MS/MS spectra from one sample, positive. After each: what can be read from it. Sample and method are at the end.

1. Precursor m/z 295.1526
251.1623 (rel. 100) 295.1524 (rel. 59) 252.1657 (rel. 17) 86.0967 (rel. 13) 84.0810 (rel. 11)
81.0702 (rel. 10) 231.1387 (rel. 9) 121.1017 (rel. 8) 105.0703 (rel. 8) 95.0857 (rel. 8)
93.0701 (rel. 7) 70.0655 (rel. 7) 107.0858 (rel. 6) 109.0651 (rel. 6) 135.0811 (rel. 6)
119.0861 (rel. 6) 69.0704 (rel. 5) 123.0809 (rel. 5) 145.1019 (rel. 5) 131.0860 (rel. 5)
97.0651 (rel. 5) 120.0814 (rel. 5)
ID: Neutral losses: CO2 to 251.1623. Fragments with one fitting formula: 145.1019 C11H13+, 131.0860 C10H11+, 123.0809 C8H11O+, 119.0861 C9H11+, 109.0651 C7H9O+, 107.0858 C8H11+, 105.0703 C8H9+, 97.0651 C6H9O+, 95.0857 C7H11+, 93.0701 C7H9+, 86.0967 C5H12N+, 84.0810 C5H10N+, 81.0702 C6H9+, 70.0655 C4H8N+, 69.0704 C5H9+. No formula scored well. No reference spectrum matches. RT = 158 s

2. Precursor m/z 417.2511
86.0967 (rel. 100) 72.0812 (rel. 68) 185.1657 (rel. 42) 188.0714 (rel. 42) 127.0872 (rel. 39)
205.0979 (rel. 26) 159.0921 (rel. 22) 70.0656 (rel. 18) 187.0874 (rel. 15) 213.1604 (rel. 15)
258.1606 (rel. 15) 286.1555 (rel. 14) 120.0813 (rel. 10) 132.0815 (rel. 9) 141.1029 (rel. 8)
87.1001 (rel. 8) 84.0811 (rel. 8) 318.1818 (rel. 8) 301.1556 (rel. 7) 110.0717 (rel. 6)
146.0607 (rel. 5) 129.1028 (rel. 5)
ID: [M+H]+ of C22H32N4O4; a weak lead is CC(C)CC(NC(=O)C(N)C(C)C)C(=O)NC(Cc1c[nH]c2ccccc12)C(=O)O or something close to it. RT = 165 s.
Ranked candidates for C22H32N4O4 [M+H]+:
CC(C)CC(NC(=O)C(N)C(C)C)C(=O)NC(Cc1c[nH]c2ccccc12)C(=O)O, p=14%
CCC(C)C(NC(=O)C(N)C(C)C)C(=O)NC(Cc1c[nH]c2ccccc12)C(=O)O, p=5%
other, p=81%
Peak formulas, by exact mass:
m/z 318.1818 C17H24N3O3+ loss of C5H9NO
m/z 301.1556 C17H21N2O3+
m/z 286.1555 C16H20N3O2+
m/z 258.1606 C15H20N3O+
m/z 213.1604 C11H21N2O2+
m/z 205.0979 C11H13N2O2+
m/z 188.0714 C11H10NO2+
m/z 187.0874 C11H11N2O+
m/z 185.1657 C10H21N2O+
m/z 159.0921 C10H11N2+
m/z 146.0607 C9H8NO+
m/z 141.1029 C7H13N2O+
m/z 132.0815 C9H10N+
m/z 129.1028 C6H13N2O+
m/z 127.0872 C6H11N2O+
m/z 120.0813 C8H10N+
m/z 110.0717 C5H8N3+
m/z 86.0967 C5H12N+
m/z 84.0811 C5H10N+
m/z 72.0812 C4H10N+
m/z 70.0656 C4H8N+

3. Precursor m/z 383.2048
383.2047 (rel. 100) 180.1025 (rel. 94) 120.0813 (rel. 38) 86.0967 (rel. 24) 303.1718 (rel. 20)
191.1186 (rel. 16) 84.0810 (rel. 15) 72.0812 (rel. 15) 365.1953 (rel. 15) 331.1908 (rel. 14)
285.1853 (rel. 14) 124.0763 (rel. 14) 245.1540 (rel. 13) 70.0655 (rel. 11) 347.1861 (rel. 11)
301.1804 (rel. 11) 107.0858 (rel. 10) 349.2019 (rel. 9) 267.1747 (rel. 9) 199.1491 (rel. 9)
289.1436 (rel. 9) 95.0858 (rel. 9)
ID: Neutral losses: H2O to 365.1953. Fragments with one fitting formula: 124.0763 C7H10NO+, 120.0813 C8H10N+, 107.0858 C8H11+, 95.0858 C7H11+, 86.0967 C5H12N+, 84.0810 C5H10N+, 72.0812 C4H10N+, 70.0655 C4H8N+. No formula scored well. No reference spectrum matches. RT = 163 s

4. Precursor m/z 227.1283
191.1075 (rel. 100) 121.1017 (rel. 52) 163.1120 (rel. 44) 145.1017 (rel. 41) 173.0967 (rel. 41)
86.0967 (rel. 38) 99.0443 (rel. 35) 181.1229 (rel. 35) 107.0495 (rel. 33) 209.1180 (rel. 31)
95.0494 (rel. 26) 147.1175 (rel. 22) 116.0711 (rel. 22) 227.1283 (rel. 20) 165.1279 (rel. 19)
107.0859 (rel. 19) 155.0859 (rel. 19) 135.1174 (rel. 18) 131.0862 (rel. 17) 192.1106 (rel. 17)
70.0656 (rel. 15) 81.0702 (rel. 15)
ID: Neutral losses: 2 H2O to 191.1075, CH2O2 to 181.1229, 3 H2O to 173.0967, CH2O2 + H2O to 163.1120. Fragments with one fitting formula: 165.1279 C11H17O+, 163.1120 C11H15O+, 147.1175 C11H15+, 135.1174 C10H15+, 107.0859 C8H11+, 107.0495 C7H7O+, 99.0443 C5H7O2+, 95.0494 C6H7O+, 86.0967 C5H12N+, 81.0702 C6H9+, 70.0656 C4H8N+. No formula scored well. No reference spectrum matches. RT = 161 s

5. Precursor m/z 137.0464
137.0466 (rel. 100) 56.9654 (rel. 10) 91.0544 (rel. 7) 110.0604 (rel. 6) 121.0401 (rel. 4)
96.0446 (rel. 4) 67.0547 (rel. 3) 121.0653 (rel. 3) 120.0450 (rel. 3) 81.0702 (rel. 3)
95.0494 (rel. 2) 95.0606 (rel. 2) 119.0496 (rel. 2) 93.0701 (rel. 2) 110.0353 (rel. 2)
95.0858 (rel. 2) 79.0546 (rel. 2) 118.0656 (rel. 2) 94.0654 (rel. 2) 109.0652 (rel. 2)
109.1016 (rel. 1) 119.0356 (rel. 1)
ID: Ion formula probably C5H5N4O+. RT = 164 s

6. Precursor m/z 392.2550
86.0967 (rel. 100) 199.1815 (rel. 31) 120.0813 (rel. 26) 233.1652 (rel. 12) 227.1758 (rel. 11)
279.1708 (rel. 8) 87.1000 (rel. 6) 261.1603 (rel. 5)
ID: [M+H]+ of C21H33N3O4; a weak lead is Leu-Ile-Phe, CCC(C)C(NC(=O)C(N)CC(C)C)C(=O)NC(Cc1ccccc1)C(=O)O or something close to it. RT = 168 s.
Ranked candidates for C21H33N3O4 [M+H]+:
Leu-Leu-Phe, CC(C)CC(N)C(=O)NC(CC(C)C)C(=O)NC(Cc1ccccc1)C(=O)O, p=14%
Ile-Leu-Phe, CCC(C)C(N)C(=O)NC(CC(C)C)C(=O)NC(Cc1ccccc1)C(=O)O, p=5%
Ile-Ile-Phe, CCC(C)C(N)C(=O)NC(C(=O)NC(Cc1ccccc1)C(=O)O)C(C)CC, p=4%
Leu-Ile-Phe, CCC(C)C(NC(=O)C(N)CC(C)C)C(=O)NC(Cc1ccccc1)C(=O)O, p=3%
other, p=74%
Peak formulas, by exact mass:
m/z 279.1708 C15H23N2O3+
m/z 261.1603 C15H21N2O2+
m/z 233.1652 C14H21N2O+
m/z 227.1758 C12H23N2O2+
m/z 199.1815 C11H23N2O+
m/z 120.0813 C8H10N+
m/z 86.0967 C5H12N+

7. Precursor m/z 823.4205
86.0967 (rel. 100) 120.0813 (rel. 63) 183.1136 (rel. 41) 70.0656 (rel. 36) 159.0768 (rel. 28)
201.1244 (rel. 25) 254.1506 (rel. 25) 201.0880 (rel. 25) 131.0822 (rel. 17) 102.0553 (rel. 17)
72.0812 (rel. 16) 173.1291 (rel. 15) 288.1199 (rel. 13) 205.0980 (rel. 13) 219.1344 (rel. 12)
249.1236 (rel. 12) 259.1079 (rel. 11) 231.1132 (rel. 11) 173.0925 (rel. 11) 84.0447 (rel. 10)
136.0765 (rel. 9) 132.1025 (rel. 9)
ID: Ion formula probably C37H59N8O13+. RT = 166 s.
Peak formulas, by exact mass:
m/z 288.1199 C11H18N3O6+
m/z 259.1079 C14H15N2O3+
m/z 254.1506 C12H20N3O3+
m/z 249.1236 C13H17N2O3+
m/z 231.1132 C13H15N2O2+
m/z 219.1344 C9H19N2O4+
m/z 205.0980 C11H13N2O2+
m/z 201.1244 C9H17N2O3+
m/z 201.0880 C8H13N2O4+
m/z 183.1136 C9H15N2O2+
m/z 173.1291 C8H17N2O2+
m/z 173.0925 C7H13N2O3+
m/z 159.0768 C6H11N2O3+
m/z 136.0765 C8H10NO+
m/z 132.1025 C6H14NO2+
m/z 131.0822 C5H11N2O2+
m/z 120.0813 C8H10N+
m/z 102.0553 C4H8NO2+
m/z 86.0967 C5H12N+
m/z 84.0447 C4H6NO+
m/z 72.0812 C4H10N+
m/z 70.0656 C4H8N+

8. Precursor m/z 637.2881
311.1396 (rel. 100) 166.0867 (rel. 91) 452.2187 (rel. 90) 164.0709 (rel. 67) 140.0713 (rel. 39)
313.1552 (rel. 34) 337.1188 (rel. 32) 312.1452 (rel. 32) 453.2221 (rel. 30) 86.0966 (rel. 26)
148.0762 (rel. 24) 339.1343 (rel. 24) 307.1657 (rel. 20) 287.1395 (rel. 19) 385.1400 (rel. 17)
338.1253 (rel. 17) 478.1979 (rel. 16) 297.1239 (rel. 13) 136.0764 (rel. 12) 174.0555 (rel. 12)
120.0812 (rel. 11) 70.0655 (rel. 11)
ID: Ion formula probably C33H41N4O9+. RT = 156 s.
Peak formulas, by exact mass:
m/z 478.1979 C26H28N3O6+
m/z 452.2187 C25H30N3O5+
m/z 385.1400 C20H21N2O6+
m/z 339.1343 C19H19N2O4+
m/z 338.1253 C16H20NO7+
m/z 337.1188 C19H17N2O4+
m/z 313.1552 C18H21N2O3+
m/z 311.1396 C18H19N2O3+
m/z 307.1657 C16H23N2O4+
m/z 297.1239 C17H17N2O3+
m/z 287.1395 C16H19N2O3+
m/z 174.0555 C10H8NO2+
m/z 166.0867 C9H12NO2+
m/z 164.0709 C9H10NO2+
m/z 148.0762 C9H10NO+
m/z 140.0713 C7H10NO2+
m/z 136.0764 C8H10NO+
m/z 120.0812 C8H10N+
m/z 86.0966 C5H12N+
m/z 70.0655 C4H8N+

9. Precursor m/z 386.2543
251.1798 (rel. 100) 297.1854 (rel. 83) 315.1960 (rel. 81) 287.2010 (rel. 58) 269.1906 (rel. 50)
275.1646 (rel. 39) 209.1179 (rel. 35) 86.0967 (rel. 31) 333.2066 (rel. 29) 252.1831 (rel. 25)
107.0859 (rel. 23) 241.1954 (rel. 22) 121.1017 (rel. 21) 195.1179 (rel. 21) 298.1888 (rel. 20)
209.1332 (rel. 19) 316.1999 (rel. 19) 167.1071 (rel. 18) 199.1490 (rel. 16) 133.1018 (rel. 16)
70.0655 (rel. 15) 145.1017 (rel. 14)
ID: The ion is C20H36NO6+. This scan alone may not settle the call. RT = 169 s.
Peak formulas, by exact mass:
m/z 333.2066 C20H29O4+ loss of 2 H2O + NH3
m/z 315.1960 C20H27O3+ loss of H9NO3
m/z 297.1854 C20H25O2+ loss of H11NO4
m/z 287.2010 C19H27O2+ loss of CH9NO4
m/z 275.1646 C17H23O3+
m/z 269.1906 C19H25O+
m/z 251.1798 C19H23+
m/z 241.1954 C18H25+
m/z 209.1332 C16H17+
m/z 209.1179 C12H17O3+
m/z 199.1490 C15H19+
m/z 195.1179 C15H15+
m/z 167.1071 C10H15O2+
m/z 145.1017 C11H13+
m/z 133.1018 C10H13+
m/z 107.0859 C8H11+

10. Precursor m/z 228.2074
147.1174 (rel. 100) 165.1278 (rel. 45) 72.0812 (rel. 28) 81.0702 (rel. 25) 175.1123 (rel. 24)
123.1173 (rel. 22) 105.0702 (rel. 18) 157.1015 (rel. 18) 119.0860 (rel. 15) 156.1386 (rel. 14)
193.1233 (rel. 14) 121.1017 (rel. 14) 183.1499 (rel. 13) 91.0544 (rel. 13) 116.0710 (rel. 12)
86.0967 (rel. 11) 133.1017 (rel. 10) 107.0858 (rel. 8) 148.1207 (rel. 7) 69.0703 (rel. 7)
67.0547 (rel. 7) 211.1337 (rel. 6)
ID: Ion formula probably C12H26N3O+. This spectrum alone may not be enough to confirm it. Some main peaks are unassigned, so the spectrum may be mixed. RT = 172 s

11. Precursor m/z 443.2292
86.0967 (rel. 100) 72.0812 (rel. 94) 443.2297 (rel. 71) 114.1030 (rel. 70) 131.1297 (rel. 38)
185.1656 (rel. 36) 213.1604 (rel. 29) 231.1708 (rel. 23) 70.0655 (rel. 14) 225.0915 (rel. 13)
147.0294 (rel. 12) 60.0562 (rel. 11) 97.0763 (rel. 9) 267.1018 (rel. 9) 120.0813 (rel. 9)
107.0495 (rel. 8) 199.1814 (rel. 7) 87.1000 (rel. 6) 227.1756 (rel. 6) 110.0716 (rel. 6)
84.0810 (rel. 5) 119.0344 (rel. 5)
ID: Likely formula C23H30N4O5 ([M+H]+, ion C23H31N4O5+). This scan alone may not settle the call. RT = 156 s.
Peak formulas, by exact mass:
m/z 443.2297 precursor
m/z 267.1018 C17H15O3+
m/z 231.1708 C11H23N2O3+
m/z 227.1756 C12H23N2O2+
m/z 225.0915 C15H13O2+
m/z 213.1604 C11H21N2O2+
m/z 199.1814 C11H23N2O+
m/z 185.1656 C10H21N2O+
m/z 147.0294 C5H7O5+
m/z 131.1297 C5H15N4+
m/z 120.0813 C8H10N+
m/z 119.0344 C4H7O4+
m/z 114.1030 C5H12N3+
m/z 110.0716 C5H8N3+
m/z 107.0495 C7H7O+
m/z 97.0763 C5H9N2+
m/z 86.0967 C5H12N+
m/z 84.0810 C5H10N+
m/z 72.0812 C4H10N+
m/z 70.0655 C4H8N+

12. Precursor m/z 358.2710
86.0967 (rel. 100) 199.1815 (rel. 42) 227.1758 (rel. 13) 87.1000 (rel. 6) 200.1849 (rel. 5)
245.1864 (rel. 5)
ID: Likely formula C18H35N3O4 ([M+H]+, ion C18H36N3O4+). RT = 151 s.
Ranked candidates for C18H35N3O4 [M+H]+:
Leu-leu-leu, CC(C)CC(N)C(=O)NC(CC(C)C)C(=O)NC(CC(C)C)C(=O)O, p=15%
Ile-Ile-Ile, CCC(C)C(N)C(=O)NC(C(=O)NC(C(=O)O)C(C)CC)C(C)CC, p=4%
other, p=81%
Peak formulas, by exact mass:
m/z 245.1864 C12H25N2O3+
m/z 227.1758 C12H23N2O2+
m/z 199.1815 C11H23N2O+
m/z 86.0967 C5H12N+

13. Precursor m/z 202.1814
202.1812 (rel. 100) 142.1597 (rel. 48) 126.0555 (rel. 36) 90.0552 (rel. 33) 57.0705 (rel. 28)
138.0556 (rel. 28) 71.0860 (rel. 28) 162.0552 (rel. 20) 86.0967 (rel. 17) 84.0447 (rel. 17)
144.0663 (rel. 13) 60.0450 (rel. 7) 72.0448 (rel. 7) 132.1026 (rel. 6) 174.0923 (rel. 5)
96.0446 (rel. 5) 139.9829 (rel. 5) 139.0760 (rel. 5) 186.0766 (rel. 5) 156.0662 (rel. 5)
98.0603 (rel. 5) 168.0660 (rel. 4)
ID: Likely formula C11H23NO2 ([M+H]+, ion C11H24NO2+). RT = 160 s.
Peak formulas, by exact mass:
m/z 202.1812 precursor
m/z 142.1597 C9H20N+ loss of C2H4O2
m/z 132.1026 C6H14NO2+ loss of C5H10
m/z 98.0603 C5H8NO+
m/z 90.0552 C3H8NO2+
m/z 86.0967 C5H12N+
m/z 84.0447 C4H6NO+
m/z 72.0448 C3H6NO+
m/z 71.0860 C5H11+
m/z 60.0450 C2H6NO+
m/z 57.0705 C4H9+

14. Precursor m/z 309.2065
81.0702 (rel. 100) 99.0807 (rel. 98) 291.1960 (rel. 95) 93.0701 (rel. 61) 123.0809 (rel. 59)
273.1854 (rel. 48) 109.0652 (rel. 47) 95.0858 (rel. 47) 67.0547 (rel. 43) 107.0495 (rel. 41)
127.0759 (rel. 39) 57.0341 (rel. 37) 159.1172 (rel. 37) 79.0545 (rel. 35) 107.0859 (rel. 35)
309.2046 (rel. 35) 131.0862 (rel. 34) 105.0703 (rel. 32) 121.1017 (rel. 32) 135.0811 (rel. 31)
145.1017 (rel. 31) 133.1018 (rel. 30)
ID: Neutral losses: H2O to 291.1960, 2 H2O to 273.1854. Fragments with one fitting formula: 159.1172 C12H15+, 145.1017 C11H13+, 135.0811 C9H11O+, 133.1018 C10H13+, 131.0862 C10H11+, 127.0759 C7H11O2+, 123.0809 C8H11O+, 109.0652 C7H9O+, 107.0859 C8H11+, 107.0495 C7H7O+, 105.0703 C8H9+, 99.0807 C6H11O+, 95.0858 C7H11+, 93.0701 C7H9+, 81.0702 C6H9+, 79.0545 C6H7+, 67.0547 C5H7+, 57.0341 C3H5O+. No formula scored well. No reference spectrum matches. RT = 152 s

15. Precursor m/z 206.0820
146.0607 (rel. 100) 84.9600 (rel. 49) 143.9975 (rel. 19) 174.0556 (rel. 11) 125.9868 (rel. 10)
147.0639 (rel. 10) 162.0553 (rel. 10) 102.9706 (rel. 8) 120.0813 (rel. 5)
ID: Reads as calcium adduct ion (CaC5H16N3O3+). RT = 164 s

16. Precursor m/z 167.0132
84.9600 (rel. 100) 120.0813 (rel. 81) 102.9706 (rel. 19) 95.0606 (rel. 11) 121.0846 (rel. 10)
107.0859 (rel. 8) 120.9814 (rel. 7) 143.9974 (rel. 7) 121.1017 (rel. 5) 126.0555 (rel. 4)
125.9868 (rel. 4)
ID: Reads as calcium adduct ion (CaC5H7N2O2+). This scan alone may not settle the call. RT = 170 s

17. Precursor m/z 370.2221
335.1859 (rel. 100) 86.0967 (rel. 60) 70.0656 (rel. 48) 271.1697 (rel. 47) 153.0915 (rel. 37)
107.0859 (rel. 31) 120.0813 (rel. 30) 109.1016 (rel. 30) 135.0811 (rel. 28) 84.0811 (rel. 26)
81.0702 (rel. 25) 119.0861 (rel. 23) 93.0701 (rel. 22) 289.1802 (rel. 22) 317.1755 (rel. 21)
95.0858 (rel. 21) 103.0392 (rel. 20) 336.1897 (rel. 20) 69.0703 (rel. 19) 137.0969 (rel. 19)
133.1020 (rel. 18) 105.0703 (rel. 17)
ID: Neutral losses: H2O + NH3 to 335.1859. Fragments with one fitting formula: 137.0969 C9H13O+, 135.0811 C9H11O+, 133.1020 C10H13+, 120.0813 C8H10N+, 119.0861 C9H11+, 109.1016 C8H13+, 107.0859 C8H11+, 105.0703 C8H9+, 103.0392 C4H7O3+, 95.0858 C7H11+, 93.0701 C7H9+, 86.0967 C5H12N+, 84.0811 C5H10N+, 81.0702 C6H9+, 70.0656 C4H8N+, 69.0703 C5H9+. Candidate ion formulas, none certain: C19H32NO6+ 0.47. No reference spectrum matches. RT = 166 s

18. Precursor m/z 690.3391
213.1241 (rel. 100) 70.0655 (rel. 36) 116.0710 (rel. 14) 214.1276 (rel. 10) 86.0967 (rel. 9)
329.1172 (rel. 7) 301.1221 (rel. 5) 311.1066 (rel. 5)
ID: Likely formula C30H51N5O11S ([M+H]+, ion C30H52N5O11S+). RT = 155 s.
Ranked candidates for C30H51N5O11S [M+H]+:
CSCCC(NCC(=O)C(O)C(O)C(O)CO)C(=O)NC(C)C(=O)NC(CC(C)C)C(=O)N1CCCC1C(=O)N1CCCC1C(=O)O (in silico), p=20%
other, p=80%
Peak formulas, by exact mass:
m/z 329.1172 C14H21N2O5S+
m/z 311.1066 C14H19N2O4S+
m/z 301.1221 C13H21N2O4S+
m/z 213.1241 C10H17N2O3+
m/z 116.0710 C5H10NO2+
m/z 86.0967 C5H12N+
m/z 70.0655 C4H8N+

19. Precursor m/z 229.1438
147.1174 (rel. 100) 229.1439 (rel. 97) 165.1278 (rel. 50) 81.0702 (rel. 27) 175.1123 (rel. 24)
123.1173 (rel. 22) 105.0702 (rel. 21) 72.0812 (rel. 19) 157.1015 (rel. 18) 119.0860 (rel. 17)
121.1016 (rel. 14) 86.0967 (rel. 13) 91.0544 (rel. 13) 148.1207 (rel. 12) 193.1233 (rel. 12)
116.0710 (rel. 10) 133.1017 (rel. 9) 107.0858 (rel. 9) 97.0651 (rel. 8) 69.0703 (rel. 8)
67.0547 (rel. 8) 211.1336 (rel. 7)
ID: Neutral losses: 2 H2O to 193.1233, 3 H2O to 175.1123, CH2O2 + H2O to 165.1278. Fragments with one fitting formula: 165.1278 C11H17O+, 123.1173 C9H15+, 107.0858 C8H11+, 97.0651 C6H9O+, 86.0967 C5H12N+, 81.0702 C6H9+, 72.0812 C4H10N+, 69.0703 C5H9+, 67.0547 C5H7+. No formula scored well. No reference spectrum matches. RT = 172 s

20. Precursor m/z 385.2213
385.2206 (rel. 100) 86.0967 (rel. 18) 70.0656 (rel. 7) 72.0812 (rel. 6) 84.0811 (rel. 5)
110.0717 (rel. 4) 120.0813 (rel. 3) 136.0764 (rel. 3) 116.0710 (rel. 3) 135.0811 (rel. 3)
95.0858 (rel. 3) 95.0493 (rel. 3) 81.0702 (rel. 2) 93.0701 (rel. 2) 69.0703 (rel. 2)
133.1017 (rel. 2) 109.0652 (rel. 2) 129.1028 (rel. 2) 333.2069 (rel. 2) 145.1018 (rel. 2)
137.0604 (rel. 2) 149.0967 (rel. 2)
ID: Fragments with one fitting formula: 149.0967 C10H13O+, 145.1018 C11H13+, 137.0604 C8H9O2+, 136.0764 C8H10NO+, 135.0811 C9H11O+, 133.1017 C10H13+, 129.1028 C6H13N2O+, 120.0813 C8H10N+, 116.0710 C5H10NO2+, 110.0717 C5H8N3+, 109.0652 C7H9O+, 95.0858 C7H11+, 95.0493 C6H7O+, 93.0701 C7H9+, 86.0967 C5H12N+, 84.0811 C5H10N+, 81.0702 C6H9+, 72.0812 C4H10N+, 70.0656 C4H8N+, 69.0703 C5H9+. Candidate ion formulas, none certain: C19H30N4NaO3+ 0.13. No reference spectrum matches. RT = 153 s

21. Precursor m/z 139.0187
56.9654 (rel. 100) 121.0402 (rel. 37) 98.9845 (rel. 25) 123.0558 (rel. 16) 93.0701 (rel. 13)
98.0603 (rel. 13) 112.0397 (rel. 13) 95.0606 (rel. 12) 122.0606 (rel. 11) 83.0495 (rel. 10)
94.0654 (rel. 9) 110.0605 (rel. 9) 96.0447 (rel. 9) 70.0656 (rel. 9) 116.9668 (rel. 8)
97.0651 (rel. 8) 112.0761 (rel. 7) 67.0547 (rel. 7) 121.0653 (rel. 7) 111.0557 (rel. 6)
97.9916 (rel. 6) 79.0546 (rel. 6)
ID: No formula scored well. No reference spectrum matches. RT = 158 s

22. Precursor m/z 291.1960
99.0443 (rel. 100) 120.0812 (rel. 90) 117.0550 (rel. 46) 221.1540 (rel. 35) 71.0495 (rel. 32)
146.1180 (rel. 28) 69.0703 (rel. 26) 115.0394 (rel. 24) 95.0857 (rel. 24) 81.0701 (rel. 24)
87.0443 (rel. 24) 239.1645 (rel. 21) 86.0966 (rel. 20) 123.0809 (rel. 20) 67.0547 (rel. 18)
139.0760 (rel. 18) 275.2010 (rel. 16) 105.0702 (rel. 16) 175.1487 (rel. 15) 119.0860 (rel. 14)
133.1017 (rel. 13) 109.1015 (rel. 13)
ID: Fragments with one fitting formula: 139.0760 C8H11O2+, 133.1017 C10H13+, 123.0809 C8H11O+, 119.0860 C9H11+, 117.0550 C5H9O3+, 115.0394 C5H7O3+, 109.1015 C8H13+, 105.0702 C8H9+, 99.0443 C5H7O2+, 95.0857 C7H11+, 87.0443 C4H7O2+, 86.0966 C5H12N+, 81.0701 C6H9+, 71.0495 C4H7O+, 69.0703 C5H9+, 67.0547 C5H7+. No formula scored well. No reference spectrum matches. RT = 170 s

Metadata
Sample origin: Mus musculus
Acquired on: Q Exactive
Material: feces
Project: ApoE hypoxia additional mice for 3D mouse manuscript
